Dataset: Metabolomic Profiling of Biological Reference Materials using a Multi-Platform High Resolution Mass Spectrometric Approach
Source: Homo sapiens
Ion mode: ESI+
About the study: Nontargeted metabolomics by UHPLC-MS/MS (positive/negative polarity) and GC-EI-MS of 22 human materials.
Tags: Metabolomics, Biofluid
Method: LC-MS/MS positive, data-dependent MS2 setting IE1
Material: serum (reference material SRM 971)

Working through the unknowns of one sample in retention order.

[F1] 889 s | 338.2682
60.0446	14	C2H6NO+
81.0699	7	C6H9+
95.0855	13	C7H11+
100.1120	5	C6H14N+
135.1175	5	C10H15+
166.1586	10	C11H20N+ (loss of C9H16O3)
261.2203	6	C18H29O+ (loss of C2H7NO2)
296.2572	25
297.2529	8
338.2687	100	C20H36NO3+ precursor
Result: Composition C20H36NO3+; not identified further. (p = 0.97)

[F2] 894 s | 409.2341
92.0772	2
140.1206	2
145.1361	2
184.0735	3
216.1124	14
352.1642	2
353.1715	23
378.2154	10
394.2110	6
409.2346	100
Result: Losses from the precursor: C4H8 to 353.1715. Formula candidates: C24H34NaO4+, score 0.13.

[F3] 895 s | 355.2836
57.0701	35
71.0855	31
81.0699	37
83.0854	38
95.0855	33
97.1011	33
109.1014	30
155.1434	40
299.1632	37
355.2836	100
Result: Fragments with one fitting formula: 155.1434 C10H19O+, 109.1014 C8H13+, 97.1011 C7H13+, 95.0855 C7H11+, 83.0854 C6H11+, 81.0699 C6H9+, 71.0855 C5H11+, 57.0701 C4H9+.
